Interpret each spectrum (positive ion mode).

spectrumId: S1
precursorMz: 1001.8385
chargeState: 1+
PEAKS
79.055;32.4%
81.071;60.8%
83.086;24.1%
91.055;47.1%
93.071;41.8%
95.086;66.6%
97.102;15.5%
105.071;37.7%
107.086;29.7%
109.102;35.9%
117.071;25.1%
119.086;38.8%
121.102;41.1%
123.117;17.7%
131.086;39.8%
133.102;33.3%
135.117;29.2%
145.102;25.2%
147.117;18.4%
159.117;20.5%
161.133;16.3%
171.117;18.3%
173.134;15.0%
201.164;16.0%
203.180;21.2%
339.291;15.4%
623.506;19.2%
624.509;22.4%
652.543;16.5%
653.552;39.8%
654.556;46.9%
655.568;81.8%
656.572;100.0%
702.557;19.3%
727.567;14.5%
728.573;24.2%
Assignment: Ion formula C65H110NO6+; adduct and structure open. What was isolated is the M+1 isotope of that ion. (p = 0.97). Retention time: 1000 s. Collision energy 25.

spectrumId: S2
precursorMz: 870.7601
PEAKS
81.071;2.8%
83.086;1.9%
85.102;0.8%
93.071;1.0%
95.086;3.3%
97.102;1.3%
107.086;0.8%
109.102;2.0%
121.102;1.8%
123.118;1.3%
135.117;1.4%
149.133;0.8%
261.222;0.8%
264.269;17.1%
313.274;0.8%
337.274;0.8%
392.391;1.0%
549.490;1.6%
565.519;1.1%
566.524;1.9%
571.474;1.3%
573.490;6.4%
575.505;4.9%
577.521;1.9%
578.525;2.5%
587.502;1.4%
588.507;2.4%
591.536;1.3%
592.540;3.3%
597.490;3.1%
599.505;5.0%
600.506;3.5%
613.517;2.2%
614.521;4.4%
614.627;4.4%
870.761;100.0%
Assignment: Ion formula C55H100NO6+; adduct and structure open. Retention time: 1032 s. Collision energy 25.

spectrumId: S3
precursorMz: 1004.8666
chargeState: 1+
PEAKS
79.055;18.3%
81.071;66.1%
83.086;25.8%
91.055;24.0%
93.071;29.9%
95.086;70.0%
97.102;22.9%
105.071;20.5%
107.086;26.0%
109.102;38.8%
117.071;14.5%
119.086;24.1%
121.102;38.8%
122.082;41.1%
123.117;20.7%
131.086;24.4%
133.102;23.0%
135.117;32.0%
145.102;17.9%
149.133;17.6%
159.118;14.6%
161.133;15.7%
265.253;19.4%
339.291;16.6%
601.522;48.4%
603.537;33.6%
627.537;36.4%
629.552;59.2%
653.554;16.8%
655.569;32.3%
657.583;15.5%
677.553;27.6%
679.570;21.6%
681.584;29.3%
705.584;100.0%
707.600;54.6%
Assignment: Ion formula C65H114NO6+; adduct and structure open. Class: Glycerolipids. (p = 0.97). Retention time: 1017 s. Collision energy 25.
Peaks: m/z 679.570 C45H75O4+; m/z 677.553 C45H73O4+; m/z 655.569 C43H75O4+; m/z 653.554 C43H73O4+; m/z 627.537 C41H71O4+; m/z 603.537 C39H71O4+; m/z 601.522 C39H69O4+; m/z 339.291 C21H39O3+; m/z 161.133 C12H17+; m/z 159.118 C12H15+; m/z 149.133 C11H17+; m/z 145.102 C11H13+; m/z 135.117 C10H15+; m/z 133.102 C10H13+; m/z 131.086 C10H11+; m/z 123.117 C9H15+; m/z 121.102 C9H13+; m/z 119.086 C9H11+; m/z 117.071 C9H9+; m/z 109.102 C8H13+; m/z 107.086 C8H11+; m/z 105.071 C8H9+; m/z 97.102 C7H13+; m/z 95.086 C7H11+; m/z 93.071 C7H9+; m/z 91.055 C7H7+; m/z 83.086 C6H11+; m/z 81.071 C6H9+; m/z 79.055 C6H7+

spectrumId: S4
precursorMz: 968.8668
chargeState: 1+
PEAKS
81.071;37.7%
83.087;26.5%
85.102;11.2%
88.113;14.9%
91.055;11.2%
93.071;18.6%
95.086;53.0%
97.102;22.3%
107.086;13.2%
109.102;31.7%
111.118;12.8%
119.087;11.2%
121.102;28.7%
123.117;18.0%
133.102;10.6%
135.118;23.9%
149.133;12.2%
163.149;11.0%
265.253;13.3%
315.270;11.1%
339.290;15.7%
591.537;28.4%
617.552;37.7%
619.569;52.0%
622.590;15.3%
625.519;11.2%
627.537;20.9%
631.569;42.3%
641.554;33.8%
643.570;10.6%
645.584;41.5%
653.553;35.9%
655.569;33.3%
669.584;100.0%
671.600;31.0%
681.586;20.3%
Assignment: Ion formula C62H114NO6+; adduct and structure open. Class: Glycerolipids. (p = 0.98). Retention time: 1037 s. Collision energy 25.
Peaks: m/z 681.586 C45H77O4+; m/z 671.600 C44H79O4+; m/z 655.569 C43H75O4+; m/z 645.584 C42H77O4+; m/z 643.570 C42H75O4+; m/z 641.554 C42H73O4+; m/z 631.569 C41H75O4+; m/z 627.537 C41H71O4+; m/z 619.569 C40H75O4+; m/z 591.537 C38H71O4+; m/z 315.270 C22H35O+; m/z 163.149 C12H19+; m/z 149.133 C11H17+; m/z 135.118 C10H15+; m/z 133.102 C10H13+; m/z 123.117 C9H15+; m/z 121.102 C9H13+; m/z 119.087 C9H11+; m/z 111.118 C8H15+; m/z 109.102 C8H13+; m/z 107.086 C8H11+; m/z 97.102 C7H13+; m/z 95.086 C7H11+; m/z 93.071 C7H9+; m/z 91.055 C7H7+; m/z 85.102 C6H13+; m/z 83.087 C6H11+; m/z 81.071 C6H9+

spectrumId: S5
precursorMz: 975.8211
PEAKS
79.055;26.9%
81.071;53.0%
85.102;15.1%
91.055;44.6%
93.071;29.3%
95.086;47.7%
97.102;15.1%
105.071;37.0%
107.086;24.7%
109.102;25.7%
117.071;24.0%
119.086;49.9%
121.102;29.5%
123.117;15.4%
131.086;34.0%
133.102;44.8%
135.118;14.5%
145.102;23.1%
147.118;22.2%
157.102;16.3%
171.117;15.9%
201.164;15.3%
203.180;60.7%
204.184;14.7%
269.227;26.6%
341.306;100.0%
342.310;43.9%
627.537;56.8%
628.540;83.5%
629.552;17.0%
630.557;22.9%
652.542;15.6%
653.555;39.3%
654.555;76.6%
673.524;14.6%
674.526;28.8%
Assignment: Ion formula C63H108NO6+; adduct and structure open. What was isolated is the M+1 isotope of that ion. (p = 0.95). Retention time: 1005 s. Collision energy 25.

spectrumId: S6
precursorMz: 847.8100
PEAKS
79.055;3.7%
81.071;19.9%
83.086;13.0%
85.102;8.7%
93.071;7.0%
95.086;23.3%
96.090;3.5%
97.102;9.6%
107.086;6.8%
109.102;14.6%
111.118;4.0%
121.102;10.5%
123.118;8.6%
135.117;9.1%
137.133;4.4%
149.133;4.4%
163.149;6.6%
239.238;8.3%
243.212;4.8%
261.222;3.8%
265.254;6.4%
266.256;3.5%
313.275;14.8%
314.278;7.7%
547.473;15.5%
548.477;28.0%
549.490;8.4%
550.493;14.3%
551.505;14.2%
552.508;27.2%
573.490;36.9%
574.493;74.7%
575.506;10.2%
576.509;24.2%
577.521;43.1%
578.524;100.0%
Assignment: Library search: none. No formula scored well. Small ions: 135.117 C10H15+, 123.118 C9H15+, 121.102 C9H13+, 109.102 C8H13+, 107.086 C8H11+, 97.102 C7H13+, 95.086 C7H11+, 93.071 C7H9+, 85.102 C6H13+, 83.086 C6H11+, 81.071 C6H9+. The spectrum may be mixed. Retention time: 998 s. Collision energy 25.

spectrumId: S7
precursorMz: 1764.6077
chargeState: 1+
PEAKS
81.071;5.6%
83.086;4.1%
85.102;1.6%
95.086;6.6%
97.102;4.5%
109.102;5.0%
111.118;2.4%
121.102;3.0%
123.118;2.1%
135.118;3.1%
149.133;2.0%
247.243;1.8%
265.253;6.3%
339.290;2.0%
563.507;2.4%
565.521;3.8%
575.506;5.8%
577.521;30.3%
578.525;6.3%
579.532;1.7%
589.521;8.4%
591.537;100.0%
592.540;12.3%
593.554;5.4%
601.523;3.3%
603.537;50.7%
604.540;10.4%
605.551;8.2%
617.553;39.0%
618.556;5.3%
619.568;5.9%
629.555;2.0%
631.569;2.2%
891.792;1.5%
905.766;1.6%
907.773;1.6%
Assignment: Ion formula C114H212NaO10+; adduct and structure open. Another ion of the same compound would help confirm this. Much of the strong signal is not assigned to this ion. Retention time: 1034 s. Collision energy 25.

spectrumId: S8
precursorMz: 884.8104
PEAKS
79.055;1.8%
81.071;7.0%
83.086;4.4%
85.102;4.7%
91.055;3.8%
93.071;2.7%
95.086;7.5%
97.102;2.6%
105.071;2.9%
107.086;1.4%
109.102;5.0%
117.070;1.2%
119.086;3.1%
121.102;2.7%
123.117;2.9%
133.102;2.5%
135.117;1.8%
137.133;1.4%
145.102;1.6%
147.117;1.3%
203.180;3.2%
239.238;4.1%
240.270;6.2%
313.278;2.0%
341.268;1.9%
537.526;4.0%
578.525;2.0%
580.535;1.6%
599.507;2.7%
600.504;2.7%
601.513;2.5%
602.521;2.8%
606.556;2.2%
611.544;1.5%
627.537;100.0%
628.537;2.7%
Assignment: Tentative composition C55H107NNaO5+. Another ion of the same compound would help confirm this. (p = 0.88). Retention time: 1036 s. Collision energy 25.
Peaks: m/z 627.537 C39H72NaO4+; m/z 240.270 C16H34N+; m/z 239.238 C16H31O+; m/z 109.102 C8H13+; m/z 95.086 C7H11+; m/z 85.102 C6H13+; m/z 83.086 C6H11+; m/z 81.071 C6H9+

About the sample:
Acquired on: Thermo Q Exactive Plus Orbitrap
Run type: pooled QC
Method: positive mode, reversed phase C18
This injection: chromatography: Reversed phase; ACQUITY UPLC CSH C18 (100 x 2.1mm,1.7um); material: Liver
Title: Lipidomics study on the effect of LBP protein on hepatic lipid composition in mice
